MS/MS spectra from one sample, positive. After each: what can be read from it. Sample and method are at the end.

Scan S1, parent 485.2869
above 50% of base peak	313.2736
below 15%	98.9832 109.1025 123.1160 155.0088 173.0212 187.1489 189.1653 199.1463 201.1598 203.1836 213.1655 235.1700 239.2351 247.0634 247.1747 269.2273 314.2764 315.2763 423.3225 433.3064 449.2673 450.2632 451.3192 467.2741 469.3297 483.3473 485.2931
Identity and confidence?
A weak lead: LPG 16:0, C22H45O9P, [M+H]+. Another ion of the same compound would help confirm this. Elutes at 7.0 min.
Peaks:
  98.9832: H4O4P+
  313.2736: C19H37O3+
  449.2673: C22H42O7P+

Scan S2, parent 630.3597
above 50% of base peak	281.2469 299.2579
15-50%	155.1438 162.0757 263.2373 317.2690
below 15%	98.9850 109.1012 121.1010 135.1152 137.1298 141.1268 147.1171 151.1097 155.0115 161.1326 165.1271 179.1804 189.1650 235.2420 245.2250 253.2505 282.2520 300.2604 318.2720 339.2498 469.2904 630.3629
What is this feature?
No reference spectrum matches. No confident formula. Small ions: 161.1326 C12H17+, 155.1438 C10H19O+, 147.1171 C11H15+, 121.1010 C9H13+, 109.1012 C8H13+. Elutes at 6.4 min.

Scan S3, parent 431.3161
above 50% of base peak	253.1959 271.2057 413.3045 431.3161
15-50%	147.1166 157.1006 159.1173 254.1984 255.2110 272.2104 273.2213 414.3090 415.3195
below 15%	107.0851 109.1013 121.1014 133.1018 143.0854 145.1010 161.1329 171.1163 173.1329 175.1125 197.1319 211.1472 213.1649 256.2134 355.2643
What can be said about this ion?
Composition C27H43O4+; not identified further. Likely class: Steroids and steroid derivatives. A better scan would help confirm this. Elutes at 7.2 min.
Peaks:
  107.0851: C8H11+
  109.1013: C8H13+
  121.1014: C9H13+
  133.1018: C10H13+
  143.0854: C11H11+
  145.1010: C11H13+
  147.1166: C11H15+
  157.1006: C12H13+
  159.1173: C12H15+
  161.1329: C12H17+
  171.1163: C13H15+
  173.1329: C13H17+
  175.1125: C12H15O+
  197.1319: C15H17+
  211.1472: C16H19+
  213.1649: C16H21+
  253.1959: C19H25+
  255.2110: C19H27+
  271.2057: C19H27O+
  273.2213: C19H29O+
  355.2643: C24H35O2+
  413.3045: C27H41O3+
  431.3161: C27H43O4+ (precursor)

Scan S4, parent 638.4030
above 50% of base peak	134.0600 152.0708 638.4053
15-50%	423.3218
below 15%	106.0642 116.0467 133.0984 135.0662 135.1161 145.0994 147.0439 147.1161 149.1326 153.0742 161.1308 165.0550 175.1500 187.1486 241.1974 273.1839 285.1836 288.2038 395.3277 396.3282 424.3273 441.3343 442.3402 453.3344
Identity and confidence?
[M+H]+ of C38H55NO7; a weak lead is CNc1ccccc1C(=O)OC1CC2(C)C(O)CC3(C)C(C(=O)CC4C5(C)CCC(O)C(C)(CO)C5CCC43C)C2CC1(C)C=O or something close to it. Likely class: Prenol lipids. A better scan would help confirm this. Elutes at 7.1 min.
Peaks:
  106.0642: C7H8N+
  134.0600: C8H8NO+
  135.1161: C10H15+
  147.0439: C9H7O2+
  147.1161: C11H15+
  149.1326: C11H17+
  152.0708: C8H10NO2+
  165.0550: C9H9O3+
  187.1486: C14H19+
  273.1839: C18H25O2+
  285.1836: C19H25O2+
  396.3282: C27H42NO+
  424.3273: C21H46NO7+
  441.3343: C29H45O3+
  453.3344: C30H45O3+
  638.4053: C38H56NO7+ (precursor)
Structure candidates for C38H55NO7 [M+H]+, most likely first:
  CNc1ccccc1C(=O)OC1CC2(C)C(O)CC3(C)C(C(=O)CC4C5(C)CCC(O)C(C)(CO)C5CCC43C)C2CC1(C)C=O, p=40%
  CNc1ccccc1C(=O)OC1CC2(C)C(O)CC3(C)C4(C)CCC5C(C)(CO)C(O)CCC5(C)C4CC4OC43C2CC1(C)C=O, p=16%
  none of these, p=44%

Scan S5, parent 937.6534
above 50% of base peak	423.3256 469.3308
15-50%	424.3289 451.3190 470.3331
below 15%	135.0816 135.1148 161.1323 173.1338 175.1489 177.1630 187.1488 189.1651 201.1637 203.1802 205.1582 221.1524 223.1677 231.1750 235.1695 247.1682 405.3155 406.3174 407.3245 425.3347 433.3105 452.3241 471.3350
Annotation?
Tentative composition C60H89O8+. Elutes at 6.6 min.
Peaks:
  161.1323: C12H17+
  175.1489: C13H19+
  177.1630: C13H21+
  187.1488: C14H19+
  201.1637: C15H21+
  205.1582: C14H21O+
  221.1524: C14H21O2+
  223.1677: C14H23O2+
  247.1682: C16H23O2+
  405.3155: C29H41O+
  423.3256: C29H43O2+
  433.3105: C30H41O2+
  451.3190: C30H43O3+
  469.3308: C30H45O4+

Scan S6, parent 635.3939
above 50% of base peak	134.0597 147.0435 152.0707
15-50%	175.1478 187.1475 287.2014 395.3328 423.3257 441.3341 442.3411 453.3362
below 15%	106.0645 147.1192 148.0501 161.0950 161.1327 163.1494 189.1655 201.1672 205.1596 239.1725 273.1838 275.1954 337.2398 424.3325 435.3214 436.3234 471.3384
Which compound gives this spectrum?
Likely formula C39H54O7 ([M+H]+, ion C39H55O7+). Elutes at 7.1 min.
Peaks:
  147.0435: C9H7O2+
  161.0950: C11H13O+
  161.1327: C12H17+
  175.1478: C13H19+
  187.1475: C14H19+
  205.1596: C14H21O+
  273.1838: C18H25O2+
  287.2014: C19H27O2+
  395.3328: C28H43O+
  423.3257: C29H43O2+
  424.3325: C29H44O2+•
  441.3341: C29H45O3+
  442.3411: C29H46O3+•
  453.3362: C30H45O3+

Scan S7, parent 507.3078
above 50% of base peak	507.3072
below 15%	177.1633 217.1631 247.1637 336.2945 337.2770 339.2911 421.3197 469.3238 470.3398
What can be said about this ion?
Composition C30H44NaO5+; not identified further. Another ion of the same compound would help confirm this. Elutes at 7.2 min.

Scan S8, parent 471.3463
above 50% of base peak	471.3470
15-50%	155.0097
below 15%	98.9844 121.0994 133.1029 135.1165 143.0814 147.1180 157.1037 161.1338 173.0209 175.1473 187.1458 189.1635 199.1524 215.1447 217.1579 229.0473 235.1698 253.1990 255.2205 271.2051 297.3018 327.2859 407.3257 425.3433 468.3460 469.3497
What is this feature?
Composition C30H47O4+; not identified further. Elutes at 7.2 min.

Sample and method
Sample origin: Homo sapiens
Mass spectrometer: maXis
Study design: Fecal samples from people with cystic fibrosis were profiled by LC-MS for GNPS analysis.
Material: feces
Clinical group: cystic fibrosis
Study: CF Fecal study
Keywords: cystic fibrosis, fecal
MassIVE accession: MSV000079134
